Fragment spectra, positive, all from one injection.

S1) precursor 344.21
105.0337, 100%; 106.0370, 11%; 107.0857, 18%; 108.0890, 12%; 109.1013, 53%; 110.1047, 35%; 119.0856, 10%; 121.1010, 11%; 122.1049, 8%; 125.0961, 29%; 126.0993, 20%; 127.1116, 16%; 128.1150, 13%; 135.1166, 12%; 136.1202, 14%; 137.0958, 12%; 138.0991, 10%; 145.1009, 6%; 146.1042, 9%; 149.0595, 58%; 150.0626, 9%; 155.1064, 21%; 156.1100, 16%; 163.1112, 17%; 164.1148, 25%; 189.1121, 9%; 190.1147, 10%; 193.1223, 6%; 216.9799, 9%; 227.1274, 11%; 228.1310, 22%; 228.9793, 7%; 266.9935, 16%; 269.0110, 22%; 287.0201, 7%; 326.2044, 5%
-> Fragments with one fitting formula: 155.1064 C9H15O2+, 145.1009 C11H13+, 137.0958 C9H13O+, 135.1166 C10H15+, 127.1116 C8H15O+, 125.0961 C8H13O+, 119.0856 C9H11+, 109.1013 C8H13+, 107.0857 C8H11+. No confident formula. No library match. Elutes at 4.9 min.

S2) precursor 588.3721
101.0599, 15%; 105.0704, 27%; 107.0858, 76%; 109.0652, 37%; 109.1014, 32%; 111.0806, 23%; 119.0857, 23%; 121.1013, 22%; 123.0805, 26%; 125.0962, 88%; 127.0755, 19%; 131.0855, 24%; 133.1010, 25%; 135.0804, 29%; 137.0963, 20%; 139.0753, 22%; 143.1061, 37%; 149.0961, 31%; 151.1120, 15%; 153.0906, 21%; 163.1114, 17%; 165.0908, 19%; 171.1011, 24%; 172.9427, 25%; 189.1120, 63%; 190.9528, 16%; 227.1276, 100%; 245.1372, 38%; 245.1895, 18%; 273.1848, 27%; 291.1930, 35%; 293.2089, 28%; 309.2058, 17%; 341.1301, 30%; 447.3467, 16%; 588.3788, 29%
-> Fragments with one fitting formula: 151.1120 C10H15O+, 149.0961 C10H13O+, 137.0963 C9H13O+, 135.0804 C9H11O+, 131.0855 C10H11+, 127.0755 C7H11O2+, 125.0962 C8H13O+, 123.0805 C8H11O+, 119.0857 C9H11+, 111.0806 C7H11O+, 109.1014 C8H13+, 109.0652 C7H9O+, 107.0858 C8H11+, 105.0704 C8H9+, 101.0599 C5H9O2+. No confident formula. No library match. Elutes at 5.0 min.

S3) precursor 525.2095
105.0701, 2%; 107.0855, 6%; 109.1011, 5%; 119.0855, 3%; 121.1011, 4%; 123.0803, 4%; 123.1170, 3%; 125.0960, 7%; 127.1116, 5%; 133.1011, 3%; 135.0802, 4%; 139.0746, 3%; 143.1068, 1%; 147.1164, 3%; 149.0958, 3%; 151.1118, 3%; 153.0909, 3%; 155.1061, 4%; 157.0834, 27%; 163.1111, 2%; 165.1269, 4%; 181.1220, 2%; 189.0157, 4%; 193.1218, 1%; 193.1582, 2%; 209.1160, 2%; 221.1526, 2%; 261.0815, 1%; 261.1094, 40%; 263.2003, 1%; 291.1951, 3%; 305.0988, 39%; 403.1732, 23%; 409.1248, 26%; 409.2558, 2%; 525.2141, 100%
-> Fragments with one fitting formula: 151.1118 C10H15O+, 149.0958 C10H13O+, 147.1164 C11H15+, 135.0802 C9H11O+, 127.1116 C8H15O+, 125.0960 C8H13O+, 123.1170 C9H15+, 123.0803 C8H11O+, 119.0855 C9H11+, 109.1011 C8H13+, 107.0855 C8H11+. No confident formula. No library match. Elutes at 5.1 min.

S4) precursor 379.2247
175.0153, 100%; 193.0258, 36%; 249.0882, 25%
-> No confident formula. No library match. Elutes at 5.2 min.

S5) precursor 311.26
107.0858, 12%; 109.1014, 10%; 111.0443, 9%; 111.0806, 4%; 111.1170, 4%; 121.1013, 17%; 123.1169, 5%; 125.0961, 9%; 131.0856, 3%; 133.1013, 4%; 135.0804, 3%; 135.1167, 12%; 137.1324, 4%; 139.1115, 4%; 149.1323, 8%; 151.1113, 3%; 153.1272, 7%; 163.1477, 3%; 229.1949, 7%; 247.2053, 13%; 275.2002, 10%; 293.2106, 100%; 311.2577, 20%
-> Fragments with one fitting formula: 125.0961 C8H13O+, 123.1169 C9H15+, 111.0443 C6H7O2+, 109.1014 C8H13+, 107.0858 C8H11+. No confident formula. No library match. Elutes at 5.2 min.

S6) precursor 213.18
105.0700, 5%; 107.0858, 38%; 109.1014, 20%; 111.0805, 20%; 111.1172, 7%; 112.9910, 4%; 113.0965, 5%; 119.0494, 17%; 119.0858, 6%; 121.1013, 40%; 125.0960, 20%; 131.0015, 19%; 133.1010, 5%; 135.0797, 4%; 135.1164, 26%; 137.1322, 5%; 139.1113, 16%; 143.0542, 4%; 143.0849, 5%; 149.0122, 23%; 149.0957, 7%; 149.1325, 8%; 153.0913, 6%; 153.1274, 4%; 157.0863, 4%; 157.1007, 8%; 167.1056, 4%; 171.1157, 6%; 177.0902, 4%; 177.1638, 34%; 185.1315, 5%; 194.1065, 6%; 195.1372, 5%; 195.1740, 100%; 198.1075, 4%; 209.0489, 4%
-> No confident formula. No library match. Elutes at 5.2 min.

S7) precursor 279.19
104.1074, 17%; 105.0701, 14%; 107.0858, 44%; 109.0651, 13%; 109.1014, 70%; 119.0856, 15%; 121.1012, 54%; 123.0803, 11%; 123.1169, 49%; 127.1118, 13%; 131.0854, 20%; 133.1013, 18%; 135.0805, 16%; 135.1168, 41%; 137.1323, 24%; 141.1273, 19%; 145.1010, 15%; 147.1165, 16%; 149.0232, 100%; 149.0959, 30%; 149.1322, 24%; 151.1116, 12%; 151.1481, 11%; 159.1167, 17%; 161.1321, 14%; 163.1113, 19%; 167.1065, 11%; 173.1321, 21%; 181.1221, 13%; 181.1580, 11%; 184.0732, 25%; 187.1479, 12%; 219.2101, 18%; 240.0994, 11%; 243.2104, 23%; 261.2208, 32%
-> Fragments with one fitting formula: 173.1321 C13H17+, 161.1321 C12H17+, 159.1167 C12H15+, 151.1481 C11H19+, 149.1322 C11H17+, 147.1165 C11H15+, 145.1010 C11H13+, 141.1273 C9H17O+, 137.1323 C10H17+, 135.1168 C10H15+, 131.0854 C10H11+, 127.1118 C8H15O+, 123.1169 C9H15+, 119.0856 C9H11+, 109.1014 C8H13+, 107.0858 C8H11+, 105.0701 C8H9+, 104.1074 C5H14NO+. Possible markers: 104.1074 (choline). No confident formula. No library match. Elutes at 5.2 min.

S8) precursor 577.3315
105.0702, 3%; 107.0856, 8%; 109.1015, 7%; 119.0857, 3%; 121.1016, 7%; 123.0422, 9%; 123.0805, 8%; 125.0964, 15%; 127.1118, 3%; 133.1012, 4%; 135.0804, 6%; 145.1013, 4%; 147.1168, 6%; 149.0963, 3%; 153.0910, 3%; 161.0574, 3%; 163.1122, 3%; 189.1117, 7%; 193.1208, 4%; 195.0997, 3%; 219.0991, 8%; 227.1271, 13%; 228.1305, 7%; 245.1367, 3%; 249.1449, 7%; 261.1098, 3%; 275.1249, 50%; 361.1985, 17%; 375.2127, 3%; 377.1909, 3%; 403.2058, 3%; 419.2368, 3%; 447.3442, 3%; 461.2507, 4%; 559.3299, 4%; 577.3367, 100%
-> Fragments with one fitting formula: 163.1122 C11H15O+, 149.0963 C10H13O+, 147.1168 C11H15+, 145.1013 C11H13+, 135.0804 C9H11O+, 127.1118 C8H15O+, 125.0964 C8H13O+, 123.0805 C8H11O+, 119.0857 C9H11+, 109.1015 C8H13+, 107.0856 C8H11+, 105.0702 C8H9+. No confident formula. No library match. Elutes at 5.2 min.

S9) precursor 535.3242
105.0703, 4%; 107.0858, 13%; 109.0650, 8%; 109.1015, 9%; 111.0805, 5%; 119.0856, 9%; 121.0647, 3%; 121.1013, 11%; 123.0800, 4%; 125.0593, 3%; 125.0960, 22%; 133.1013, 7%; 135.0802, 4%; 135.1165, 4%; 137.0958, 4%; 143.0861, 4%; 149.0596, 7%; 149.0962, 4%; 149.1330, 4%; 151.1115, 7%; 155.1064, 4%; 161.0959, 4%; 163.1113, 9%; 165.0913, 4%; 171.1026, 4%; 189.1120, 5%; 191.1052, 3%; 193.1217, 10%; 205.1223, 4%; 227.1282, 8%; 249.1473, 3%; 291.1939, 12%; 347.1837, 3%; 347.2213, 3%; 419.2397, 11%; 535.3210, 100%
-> Fragments with one fitting formula: 165.0913 C10H13O2+, 155.1064 C9H15O2+, 151.1115 C10H15O+, 149.1330 C11H17+, 149.0962 C10H13O+, 143.0861 C11H11+, 135.1165 C10H15+, 135.0802 C9H11O+, 125.0960 C8H13O+, 121.0647 C8H9O+, 119.0856 C9H11+, 111.0805 C7H11O+, 109.1015 C8H13+, 109.0650 C7H9O+, 107.0858 C8H11+, 105.0703 C8H9+. No confident formula. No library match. Elutes at 5.2 min.

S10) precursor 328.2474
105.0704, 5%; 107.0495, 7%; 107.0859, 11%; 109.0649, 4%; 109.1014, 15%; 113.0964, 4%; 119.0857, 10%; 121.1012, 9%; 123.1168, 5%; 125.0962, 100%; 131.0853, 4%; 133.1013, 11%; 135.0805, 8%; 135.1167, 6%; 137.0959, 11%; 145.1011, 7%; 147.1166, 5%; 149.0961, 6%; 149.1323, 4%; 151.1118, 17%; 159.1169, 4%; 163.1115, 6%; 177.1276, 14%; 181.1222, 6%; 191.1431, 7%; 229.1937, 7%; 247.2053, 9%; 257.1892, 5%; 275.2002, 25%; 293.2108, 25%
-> Fragments with one fitting formula: 151.1118 C10H15O+, 137.0959 C9H13O+, 135.1167 C10H15+, 125.0962 C8H13O+, 119.0857 C9H11+, 109.1014 C8H13+, 107.0859 C8H11+, 107.0495 C7H7O+. No confident formula. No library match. Elutes at 5.3 min.

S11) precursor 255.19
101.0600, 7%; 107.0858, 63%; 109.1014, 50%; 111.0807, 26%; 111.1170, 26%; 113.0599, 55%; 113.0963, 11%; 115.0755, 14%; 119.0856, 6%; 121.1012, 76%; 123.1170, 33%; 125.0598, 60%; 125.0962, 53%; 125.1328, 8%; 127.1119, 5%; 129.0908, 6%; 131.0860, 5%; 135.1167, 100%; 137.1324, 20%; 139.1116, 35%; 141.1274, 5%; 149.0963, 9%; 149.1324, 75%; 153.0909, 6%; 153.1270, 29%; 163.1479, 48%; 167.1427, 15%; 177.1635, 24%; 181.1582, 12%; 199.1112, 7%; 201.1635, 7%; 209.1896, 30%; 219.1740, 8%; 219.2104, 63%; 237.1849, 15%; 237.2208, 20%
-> Fragments with one fitting formula: 163.1479 C12H19+, 149.1324 C11H17+, 137.1324 C10H17+, 135.1167 C10H15+, 125.1328 C9H17+, 123.1170 C9H15+, 111.1170 C8H15+, 109.1014 C8H13+, 107.0858 C8H11+. No confident formula. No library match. Elutes at 5.3 min.

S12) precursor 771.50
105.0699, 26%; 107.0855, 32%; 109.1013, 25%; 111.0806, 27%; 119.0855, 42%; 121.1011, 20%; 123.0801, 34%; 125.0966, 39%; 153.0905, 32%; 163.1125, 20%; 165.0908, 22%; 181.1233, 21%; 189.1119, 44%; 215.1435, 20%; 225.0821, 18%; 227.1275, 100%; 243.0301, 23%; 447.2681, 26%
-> Fragments with one fitting formula: 125.0966 C8H13O+, 119.0855 C9H11+, 111.0806 C7H11O+, 109.1013 C8H13+, 107.0855 C8H11+, 105.0699 C8H9+. No confident formula. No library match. Elutes at 5.3 min.

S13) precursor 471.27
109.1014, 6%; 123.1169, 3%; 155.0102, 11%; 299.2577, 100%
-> Fragments with one fitting formula: 109.1014 C8H13+. No confident formula. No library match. Elutes at 5.3 min.

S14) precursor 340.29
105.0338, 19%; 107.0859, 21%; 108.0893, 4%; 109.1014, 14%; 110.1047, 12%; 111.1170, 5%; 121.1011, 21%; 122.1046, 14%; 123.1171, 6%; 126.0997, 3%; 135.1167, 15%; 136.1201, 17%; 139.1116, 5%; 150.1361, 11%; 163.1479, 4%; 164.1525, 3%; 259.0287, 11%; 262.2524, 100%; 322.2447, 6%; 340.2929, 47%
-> Fragments with one fitting formula: 135.1167 C10H15+, 123.1171 C9H15+, 109.1014 C8H13+, 107.0859 C8H11+. No confident formula. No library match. Elutes at 5.3 min.

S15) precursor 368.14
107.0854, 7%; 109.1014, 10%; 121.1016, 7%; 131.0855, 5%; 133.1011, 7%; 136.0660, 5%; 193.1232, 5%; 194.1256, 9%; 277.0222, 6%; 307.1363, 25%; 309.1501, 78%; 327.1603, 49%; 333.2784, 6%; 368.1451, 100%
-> Fragments with one fitting formula: 131.0855 C10H11+, 109.1014 C8H13+, 107.0854 C8H11+. No confident formula. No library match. Elutes at 5.3 min.

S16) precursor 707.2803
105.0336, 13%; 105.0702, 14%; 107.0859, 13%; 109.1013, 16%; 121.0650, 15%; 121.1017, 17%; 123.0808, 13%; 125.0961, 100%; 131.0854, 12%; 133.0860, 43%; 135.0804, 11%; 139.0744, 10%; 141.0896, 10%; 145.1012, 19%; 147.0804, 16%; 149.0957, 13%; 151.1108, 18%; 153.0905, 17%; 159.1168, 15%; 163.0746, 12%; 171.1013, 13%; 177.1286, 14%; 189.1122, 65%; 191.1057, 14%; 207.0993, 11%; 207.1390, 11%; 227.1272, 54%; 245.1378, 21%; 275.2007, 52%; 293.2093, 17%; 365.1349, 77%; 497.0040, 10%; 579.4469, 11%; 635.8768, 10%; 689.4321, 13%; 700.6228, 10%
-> Fragments with one fitting formula: 159.1168 C12H15+, 145.1012 C11H13+, 135.0804 C9H11O+, 131.0854 C10H11+, 125.0961 C8H13O+, 123.0808 C8H11O+, 121.0650 C8H9O+, 109.1013 C8H13+, 107.0859 C8H11+, 105.0702 C8H9+. No confident formula. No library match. Elutes at 5.4 min.

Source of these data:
The study covers: Homo sapiens, Felis catus
Acquired on: qExactive
This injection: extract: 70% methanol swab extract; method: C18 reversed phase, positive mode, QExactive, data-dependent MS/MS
Study: Fermentation Festival Samples GNPS
Keywords: Fermentation
Accession: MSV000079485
